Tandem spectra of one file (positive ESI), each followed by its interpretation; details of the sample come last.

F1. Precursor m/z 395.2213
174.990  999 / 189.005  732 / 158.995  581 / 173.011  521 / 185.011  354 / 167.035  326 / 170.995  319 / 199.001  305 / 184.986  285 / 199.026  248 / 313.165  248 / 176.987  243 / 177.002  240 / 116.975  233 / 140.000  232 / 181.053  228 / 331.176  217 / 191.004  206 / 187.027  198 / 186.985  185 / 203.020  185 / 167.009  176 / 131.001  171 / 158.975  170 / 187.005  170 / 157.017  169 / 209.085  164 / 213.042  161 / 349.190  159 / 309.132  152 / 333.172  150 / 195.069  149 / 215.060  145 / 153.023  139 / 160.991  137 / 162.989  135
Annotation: Reads as metal adduct ion. This scan alone may not settle the call. Estimated probability 0.68. Retention time: 909 s.

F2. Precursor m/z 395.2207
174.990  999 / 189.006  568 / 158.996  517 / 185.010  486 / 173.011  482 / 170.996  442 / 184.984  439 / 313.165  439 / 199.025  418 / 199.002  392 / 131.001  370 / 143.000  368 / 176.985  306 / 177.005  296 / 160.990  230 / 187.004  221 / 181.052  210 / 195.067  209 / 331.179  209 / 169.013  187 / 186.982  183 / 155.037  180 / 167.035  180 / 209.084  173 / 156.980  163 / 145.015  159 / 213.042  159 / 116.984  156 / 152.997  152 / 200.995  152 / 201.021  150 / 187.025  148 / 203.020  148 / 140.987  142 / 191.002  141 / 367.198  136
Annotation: Reads as metal adduct ion. This scan alone may not settle the call. Estimated probability 0.53. Retention time: 673 s.

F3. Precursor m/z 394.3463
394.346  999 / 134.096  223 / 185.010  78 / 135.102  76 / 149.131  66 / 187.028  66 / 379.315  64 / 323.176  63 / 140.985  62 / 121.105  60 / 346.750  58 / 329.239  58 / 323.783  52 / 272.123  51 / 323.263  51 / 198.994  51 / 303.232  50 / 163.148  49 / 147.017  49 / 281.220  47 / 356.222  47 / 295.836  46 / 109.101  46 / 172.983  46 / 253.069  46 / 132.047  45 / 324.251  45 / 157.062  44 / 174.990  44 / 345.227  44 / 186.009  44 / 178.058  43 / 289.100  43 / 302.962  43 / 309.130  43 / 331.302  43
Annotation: Best ion formula, uncertain: C28H44N+. This scan alone may not settle the call. Retention time: 1132 s.

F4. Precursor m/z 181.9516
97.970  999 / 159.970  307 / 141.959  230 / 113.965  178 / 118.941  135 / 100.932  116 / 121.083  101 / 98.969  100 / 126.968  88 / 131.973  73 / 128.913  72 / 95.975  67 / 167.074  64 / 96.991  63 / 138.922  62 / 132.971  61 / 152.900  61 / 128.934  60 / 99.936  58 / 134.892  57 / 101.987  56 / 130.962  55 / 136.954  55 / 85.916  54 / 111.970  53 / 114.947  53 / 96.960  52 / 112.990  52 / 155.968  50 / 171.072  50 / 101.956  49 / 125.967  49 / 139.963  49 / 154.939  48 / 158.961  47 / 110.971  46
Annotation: Reads as inorganic or metal-containing ion. Estimated probability 0.80. Retention time: 973 s.

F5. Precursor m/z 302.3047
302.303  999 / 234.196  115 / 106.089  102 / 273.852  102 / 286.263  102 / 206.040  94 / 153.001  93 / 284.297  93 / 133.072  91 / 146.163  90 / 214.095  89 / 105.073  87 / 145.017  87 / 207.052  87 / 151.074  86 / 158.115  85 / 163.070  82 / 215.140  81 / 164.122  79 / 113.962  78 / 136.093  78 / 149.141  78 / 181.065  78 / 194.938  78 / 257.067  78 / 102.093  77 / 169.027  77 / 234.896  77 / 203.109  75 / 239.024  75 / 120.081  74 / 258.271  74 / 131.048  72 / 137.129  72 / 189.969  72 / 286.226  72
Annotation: Best ion formula, uncertain: C18H40NO2+. Retention time: 1088 s.

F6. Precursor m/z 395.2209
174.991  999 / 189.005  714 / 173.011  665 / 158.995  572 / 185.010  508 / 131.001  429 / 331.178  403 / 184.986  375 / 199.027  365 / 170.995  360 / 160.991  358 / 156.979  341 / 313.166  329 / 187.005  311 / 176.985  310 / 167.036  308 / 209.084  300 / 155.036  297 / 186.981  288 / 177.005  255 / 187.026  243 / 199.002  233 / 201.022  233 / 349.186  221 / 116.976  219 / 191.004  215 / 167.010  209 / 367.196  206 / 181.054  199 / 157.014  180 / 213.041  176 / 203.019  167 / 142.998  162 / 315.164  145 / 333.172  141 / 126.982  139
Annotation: Reads as metal adduct ion. This scan alone may not settle the call. Estimated probability 0.54. Retention time: 670 s.

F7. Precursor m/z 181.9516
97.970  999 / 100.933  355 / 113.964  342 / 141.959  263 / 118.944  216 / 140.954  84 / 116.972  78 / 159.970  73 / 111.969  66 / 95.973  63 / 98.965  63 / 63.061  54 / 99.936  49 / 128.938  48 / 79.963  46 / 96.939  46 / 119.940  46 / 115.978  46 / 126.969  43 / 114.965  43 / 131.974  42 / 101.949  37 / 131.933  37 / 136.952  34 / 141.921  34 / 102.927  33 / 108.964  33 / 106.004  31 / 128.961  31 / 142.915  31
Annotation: Reads as inorganic or metal-containing ion. Estimated probability 0.80. Retention time: 728 s.

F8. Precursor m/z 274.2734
274.273  999 (precursor) / 256.263  294 (C16H34NO+ (H2O lost)) / 106.086  131 (C4H12NO2+ (C12H24 lost)) / 230.246  86 (C14H32NO+ (C2H4O lost)) / 212.238  75 (C14H30N+ (C2H6O2 lost)) / 102.092  48 (C5H12NO+ (C11H24O lost)) / 169.087  35 / 211.148  32 / 128.062  30 / 195.105  30 / 108.968  29 / 170.977  29 / 99.986  28 / 141.068  28 / 187.152  28 / 136.934  27 / 103.098  26 / 210.187  26 / 202.054  26 / 107.094  25 / 129.956  25 / 152.966  25 / 180.964  25 / 184.967  25 / 159.091  25 / 165.795  25 / 121.133  24 / 135.945  24 / 194.972  24 / 126.971  23 / 176.975  23 / 116.049  23 / 179.083  23 / 96.936  22 / 190.960  22 / 233.874  22
Annotation: Best ion formula, uncertain: C16H36NO2+. Estimated probability 0.84. Retention time: 838 s.
Candidates, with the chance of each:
Palmitic acid, CCCCCCCCCCCCCCCC(=O)O as [M+NH4]+: 6%
Lauryldiethanolamine, CCCCCCCCCCCCN(CCO)CCO as [M+H]+: 6%
1-[(3-hydroxy-2-methylpropyl)amino]dodecan-2-ol, CCCCCCCCCCC(O)CNCC(C)CO as [M+H]+: 3%
none of these: 85%

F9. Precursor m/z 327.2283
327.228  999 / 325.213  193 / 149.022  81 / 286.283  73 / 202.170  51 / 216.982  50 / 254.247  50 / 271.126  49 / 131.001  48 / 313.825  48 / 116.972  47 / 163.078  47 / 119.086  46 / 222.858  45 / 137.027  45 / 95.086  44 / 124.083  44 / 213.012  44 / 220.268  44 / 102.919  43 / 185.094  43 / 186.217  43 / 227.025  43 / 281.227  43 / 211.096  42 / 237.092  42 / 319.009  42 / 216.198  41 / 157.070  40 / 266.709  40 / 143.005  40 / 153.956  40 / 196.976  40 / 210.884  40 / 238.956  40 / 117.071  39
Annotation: Best ion formula, uncertain: C20H32NaO2+. This ion alone may not settle the call. Retention time: 636 s.

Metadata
Organism: Homo sapiens
Instrument: maXis
Study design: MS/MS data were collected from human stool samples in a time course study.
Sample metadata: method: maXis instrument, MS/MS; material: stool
Dataset: Human Stool Study from Human Stool
Tags: Human, Time Course, Stool
